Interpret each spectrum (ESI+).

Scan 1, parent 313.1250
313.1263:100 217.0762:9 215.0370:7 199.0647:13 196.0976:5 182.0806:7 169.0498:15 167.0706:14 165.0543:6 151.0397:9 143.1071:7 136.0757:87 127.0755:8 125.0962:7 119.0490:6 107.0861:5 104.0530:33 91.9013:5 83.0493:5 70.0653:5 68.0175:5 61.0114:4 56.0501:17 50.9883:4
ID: Fragments with one fitting formula: 143.1071 C8H15O2+, 127.0755 C7H11O2+, 125.0962 C8H13O+, 107.0861 C8H11+, 83.0493 C5H7O+, 70.0653 C4H8N+. Retention time: 49 s.

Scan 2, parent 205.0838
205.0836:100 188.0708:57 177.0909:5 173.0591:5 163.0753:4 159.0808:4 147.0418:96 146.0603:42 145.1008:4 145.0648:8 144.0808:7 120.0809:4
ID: Tentative composition C10H14NaO3+. A better scan would help confirm this. Retention time: 58 s.

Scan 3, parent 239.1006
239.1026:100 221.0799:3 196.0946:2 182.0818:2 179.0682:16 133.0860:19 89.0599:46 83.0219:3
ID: Fragments with one fitting formula: 133.0860 C6H13O3+, 89.0599 C4H9O2+. Retention time: 54 s.

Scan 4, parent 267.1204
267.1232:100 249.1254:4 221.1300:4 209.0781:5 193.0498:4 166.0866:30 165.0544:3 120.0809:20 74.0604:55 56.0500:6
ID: Fragments with one fitting formula: 120.0809 C8H10N+, 74.0604 C3H8NO+, 56.0500 C3H6N+. Retention time: 57 s.

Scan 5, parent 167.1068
167.1068:96[C10H15O2+ precursor] 149.0963:56[C10H13O+ loss of H2O] 149.0599:95 149.0234:5 139.0755:22[C8H11O2+ loss of C2H4] 135.0441:13 131.0857:19[C10H11+ loss of 2 H2O] 125.0962:57[C8H13O+ loss of C2H2O] 125.0598:43[C7H9O2+ loss of C3H6] 123.0805:24[C8H11O+ loss of C2H4O] 123.0442:13[C7H7O2+ loss of C3H8] 121.1012:29[C9H13+ loss of CH2O2] 121.0842:18 121.0649:49[C8H9O+ loss of C2H6O] 111.0806:12[C7H11O+ loss of C3H4O] 111.0442:5[C6H7O2+ loss of C4H8] 109.0649:100[C7H9O+ loss of C3H6O] 107.0856:80[C8H11+ loss of C2H4O2] 107.0491:22[C7H7O+ loss of C3H8O] 105.0702:8[C8H9+ loss of C2H6O2] 97.1014:20[C7H13+ loss of C3H2O2] 97.0648:22[C6H9O+ loss of C4H6O] 97.0285:14[C5H5O2+ loss of C5H10] 95.0857:15[C7H11+ loss of C3H4O2] 95.0491:18[C6H7O+ loss of C4H8O] 93.0700:35[C7H9+ loss of C3H6O2] 91.0543:17[C7H7+ loss of C3H8O2] 85.0650:11[C5H9O+ loss of C5H6O] 83.0493:5[C5H7O+ loss of C5H8O] 81.0701:35[C6H9+ loss of C4H6O2] 79.0546:30[C6H7+ loss of C4H8O2] 71.0495:8[C4H7O+ loss of C6H8O] 67.0546:8[C5H7+] 57.0340:8[C3H5O+] 55.0547:6[C4H7+] 55.0184:10[C3H3O+]
ID: Likely formula C10H14O2 ([M+H]+, ion C10H15O2+). Retention time: 55 s.

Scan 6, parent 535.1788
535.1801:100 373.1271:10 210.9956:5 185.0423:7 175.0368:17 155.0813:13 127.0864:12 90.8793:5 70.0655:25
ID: Precursor loses C6H10O5 to 373.1271. Fragments with one fitting formula: 155.0813 C7H11N2O2+, 127.0864 C6H11N2O+, 70.0655 C4H8N+. Retention time: 55 s.

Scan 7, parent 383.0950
383.0939:100[C15H20NaO10+ precursor] 355.4374:3 353.1803:3 296.1560:3 269.7603:2 221.0421:11[C9H10NaO5+] 185.0426:19[C6H10NaO5+] 137.8949:3 66.9868:2 61.9195:2
ID: Tentative composition C15H20NaO10+. Retention time: 57 s.
Candidates for C15H20O10 [M+Na]+, with the chance of each: COc1cc(C(=O)O)cc(CO)c1OC1OC(CO)C(O)C(O)C1O, p=11%; Benzoic acid + 1O, 2MeO, O-Hex, COc1cc(C(=O)OC2OC(CO)C(O)C(O)C2O)cc(OC)c1O, p=7%; Glucosyringic acid, COc1cc(C(=O)O)cc(OC)c1OC1OC(CO)C(O)C(O)C1O, p=7%; COc1cc(C(=O)OC2OC(CO)C(O)C(O)C2O)cc(O)c1OC, p=5%; COc1cc(C(=O)OC2C(O)C(O)C(O)C(O)C2O)cc(OC)c1O, p=5%; none of these, p=65%

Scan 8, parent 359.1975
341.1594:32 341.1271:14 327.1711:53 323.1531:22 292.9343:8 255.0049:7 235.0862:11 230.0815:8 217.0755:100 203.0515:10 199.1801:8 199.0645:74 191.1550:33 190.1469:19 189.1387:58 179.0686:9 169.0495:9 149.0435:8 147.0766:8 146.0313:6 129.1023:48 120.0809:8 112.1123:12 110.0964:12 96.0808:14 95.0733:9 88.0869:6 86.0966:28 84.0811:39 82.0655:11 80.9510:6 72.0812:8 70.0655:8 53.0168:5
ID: Precursor loses CH4O to 327.1711. Fragments with one fitting formula: 147.0766 C5H11N2O3+, 129.1023 C6H13N2O+, 120.0809 C8H10N+, 112.1123 C7H14N+, 110.0964 C7H12N+, 96.0808 C6H10N+, 88.0869 C3H10N3+, 86.0966 C5H12N+, 84.0811 C5H10N+, 82.0655 C5H8N+, 72.0812 C4H10N+, 70.0655 C4H8N+. Retention time: 50 s.

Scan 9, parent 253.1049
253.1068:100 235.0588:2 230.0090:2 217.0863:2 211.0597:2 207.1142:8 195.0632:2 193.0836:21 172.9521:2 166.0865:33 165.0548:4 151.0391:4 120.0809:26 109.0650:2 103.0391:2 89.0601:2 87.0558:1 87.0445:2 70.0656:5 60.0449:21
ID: Precursor loses C2H4O2 to 193.0836. Fragments with one fitting formula: 120.0809 C8H10N+, 109.0650 C7H9O+, 103.0391 C4H7O3+, 89.0601 C4H9O2+, 87.0445 C4H7O2+, 70.0656 C4H8N+, 60.0449 C2H6NO+. Retention time: 52 s.

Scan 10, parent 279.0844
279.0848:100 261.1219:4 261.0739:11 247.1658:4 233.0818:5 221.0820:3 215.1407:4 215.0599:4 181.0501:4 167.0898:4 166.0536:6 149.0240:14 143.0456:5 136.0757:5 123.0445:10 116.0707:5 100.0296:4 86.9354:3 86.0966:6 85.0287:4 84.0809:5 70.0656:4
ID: Precursor loses H2O to 261.0739. Fragments with one fitting formula: 143.0456 C5H7N2O3+, 136.0757 C8H10NO+, 123.0445 C7H7O2+, 116.0707 C5H10NO2+, 86.0966 C5H12N+, 85.0287 C4H5O2+, 84.0809 C5H10N+, 70.0656 C4H8N+. Formula candidates: C10H11N6O4+ (55% of fragment height). Retention time: 54 s.

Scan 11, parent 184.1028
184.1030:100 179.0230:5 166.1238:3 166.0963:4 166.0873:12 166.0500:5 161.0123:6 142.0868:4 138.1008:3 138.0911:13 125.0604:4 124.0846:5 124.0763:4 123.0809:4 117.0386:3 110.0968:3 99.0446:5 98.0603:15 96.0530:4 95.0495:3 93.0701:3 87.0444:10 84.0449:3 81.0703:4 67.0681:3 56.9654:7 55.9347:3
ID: Fragments with one fitting formula: 110.0968 C7H12N+. Retention time: 56 s.

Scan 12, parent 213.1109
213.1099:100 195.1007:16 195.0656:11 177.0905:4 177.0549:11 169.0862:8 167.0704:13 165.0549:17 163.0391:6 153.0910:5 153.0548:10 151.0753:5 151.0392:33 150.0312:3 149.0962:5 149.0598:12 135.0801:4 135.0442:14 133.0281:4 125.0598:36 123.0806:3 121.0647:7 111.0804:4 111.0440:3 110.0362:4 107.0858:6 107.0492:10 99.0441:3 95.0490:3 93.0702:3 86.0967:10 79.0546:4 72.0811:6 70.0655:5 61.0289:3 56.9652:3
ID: Precursor loses H2O to 195.1007, 2 H2O to 177.0905, C2H4O2 to 153.0910. Fragments with one fitting formula: 169.0862 C9H13O3+, 153.0548 C8H9O3+, 149.0962 C10H13O+, 135.0801 C9H11O+, 125.0598 C7H9O2+, 123.0806 C8H11O+, 121.0647 C8H9O+, 111.0804 C7H11O+, 111.0440 C6H7O2+, 107.0858 C8H11+, 107.0492 C7H7O+, 99.0441 C5H7O2+, 95.0490 C6H7O+, 93.0702 C7H9+, 79.0546 C6H7+, 72.0811 C4H10N+, 70.0655 C4H8N+, 61.0289 C2H5O2+. Retention time: 59 s.

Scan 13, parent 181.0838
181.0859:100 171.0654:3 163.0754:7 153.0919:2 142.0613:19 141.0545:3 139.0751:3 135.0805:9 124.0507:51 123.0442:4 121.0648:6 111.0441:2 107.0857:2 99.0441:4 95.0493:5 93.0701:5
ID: Tentative composition C10H13O3+. Retention time: 55 s.

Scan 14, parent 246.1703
246.1704:61[C12H24NO4+ precursor] 218.0783:8 200.0688:10 187.0967:100[C9H15O4+ loss of C3H9N] 127.0754:6[C7H11O2+] 115.0755:15[C6H11O2+] 99.0442:16[C5H7O2+] 97.0651:6[C6H9O+] 69.0702:10[C5H9+]
ID: Likely formula C12H24NO4 ([M]+, ion C12H24NO4+). Class: Organonitrogen compounds. Retention time: 53 s.

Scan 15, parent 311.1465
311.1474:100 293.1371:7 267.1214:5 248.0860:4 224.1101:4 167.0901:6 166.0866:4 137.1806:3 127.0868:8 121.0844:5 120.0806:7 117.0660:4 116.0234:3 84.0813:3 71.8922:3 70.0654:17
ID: Precursor loses H2O to 293.1371. Fragments with one fitting formula: 166.0866 C9H12NO2+, 127.0868 C6H11N2O+, 120.0806 C8H10N+, 117.0660 C4H9N2O2+, 84.0813 C5H10N+, 70.0654 C4H8N+. Formula candidates: C12H19N6O4+ (66% of fragment height). Retention time: 58 s.

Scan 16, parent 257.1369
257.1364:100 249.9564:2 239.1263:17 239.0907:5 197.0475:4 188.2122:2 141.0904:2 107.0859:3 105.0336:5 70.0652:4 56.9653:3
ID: Precursor loses H2O to 239.1263. Fragments with one fitting formula: 107.0859 C8H11+, 70.0652 C4H8N+. Retention time: 54 s.

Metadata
Organism: Homo sapiens
MS platform: Q Exactive
Method: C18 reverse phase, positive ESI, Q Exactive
Extract: methanol-water (4:1)
Material: saliva swab
Time: day 32
Treatment: bacteriophage therapy with antibiotics
Clinical group: Staphylococcus aureus device infection
Data set: Bacteriophage
Keywords: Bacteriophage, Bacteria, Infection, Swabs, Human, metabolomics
